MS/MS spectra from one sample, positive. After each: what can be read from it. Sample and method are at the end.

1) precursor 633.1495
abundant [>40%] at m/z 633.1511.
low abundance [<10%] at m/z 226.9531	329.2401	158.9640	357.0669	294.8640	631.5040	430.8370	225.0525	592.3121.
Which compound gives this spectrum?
Tentative composition C33H31Cl2N4O3S+. This scan alone may not settle the call. RT = 533 s.
Candidates for C33H30Cl2N4O3S [M+H]+, with the chance of each: Cc1cc(C)c(C2C(C#N)=C(N)N(c3ccc(Cl)c([N+](=O)[O-])c3)C3=C2C(=O)CC(C)(C)C3)cc1CSc1ccc(Cl)cc1 (0.08); Cc1cc(CSc2ccc(Cl)cc2)c(C)c(C2C(C#N)=C(N)N(c3cc([N+](=O)[O-])ccc3Cl)C3=C2C(=O)CC(C)(C)C3)c1 (0.04); Cc1cc(C)c(C2C(C#N)=C(N)N(c3cc([N+](=O)[O-])ccc3Cl)C3=C2C(=O)CC(C)(C)C3)cc1CSc1ccc(Cl)cc1 (0.04); Cc1cc(C)c(C2C(C#N)=C(N)N(c3ccc(Cl)cc3[N+](=O)[O-])C3=C2C(=O)CC(C)(C)C3)cc1CSc1ccc(Cl)cc1 (0.03); Cc1cc(CSc2ccc(Cl)cc2)c(C)c(C2C(C#N)=C(N)N(c3ccc(Cl)c([N+](=O)[O-])c3)C3=C2C(=O)CC(C)(C)C3)c1 (0.03); something else (0.78)

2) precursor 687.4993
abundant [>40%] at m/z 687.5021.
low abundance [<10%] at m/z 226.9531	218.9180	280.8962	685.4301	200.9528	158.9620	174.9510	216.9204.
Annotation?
Reads as inorganic or metal-containing ion. RT = 522 s

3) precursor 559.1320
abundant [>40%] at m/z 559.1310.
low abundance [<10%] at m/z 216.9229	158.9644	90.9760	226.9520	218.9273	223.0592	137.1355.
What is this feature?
Reads as siloxane background ion. This scan alone may not settle the call. RT = 501 s

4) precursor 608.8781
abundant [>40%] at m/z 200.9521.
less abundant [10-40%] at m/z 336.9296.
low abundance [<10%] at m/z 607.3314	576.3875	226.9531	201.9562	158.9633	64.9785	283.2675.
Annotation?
Reads as inorganic or metal-containing ion. RT = 540 s

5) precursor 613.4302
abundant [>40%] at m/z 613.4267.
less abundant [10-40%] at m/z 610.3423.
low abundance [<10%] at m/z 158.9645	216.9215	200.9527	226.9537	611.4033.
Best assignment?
Tentative composition C32H62NaO9+. Another ion of the same compound would help confirm this. RT = 505 s

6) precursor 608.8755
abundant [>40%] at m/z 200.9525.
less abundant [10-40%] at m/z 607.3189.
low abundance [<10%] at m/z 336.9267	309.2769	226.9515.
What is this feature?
Reads as inorganic or metal-containing ion. RT = 505 s

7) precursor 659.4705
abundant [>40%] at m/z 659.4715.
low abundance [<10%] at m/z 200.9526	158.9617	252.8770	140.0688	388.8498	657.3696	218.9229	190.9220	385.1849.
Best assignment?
Tentative composition C34H68NaO10+. Another ion of the same compound would help confirm this. RT = 531 s

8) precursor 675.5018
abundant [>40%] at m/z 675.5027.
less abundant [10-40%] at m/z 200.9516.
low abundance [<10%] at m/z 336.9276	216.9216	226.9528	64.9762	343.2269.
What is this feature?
Reads as inorganic or metal-containing ion. RT = 541 s

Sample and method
Source given for the study: Marine Sediment
Mass spectrometer: impact
Sample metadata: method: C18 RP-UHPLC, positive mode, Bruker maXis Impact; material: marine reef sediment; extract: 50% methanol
Project: SEED Sediment Samples Dec 2018
Keywords: Marine Sediment, Reef, Soil
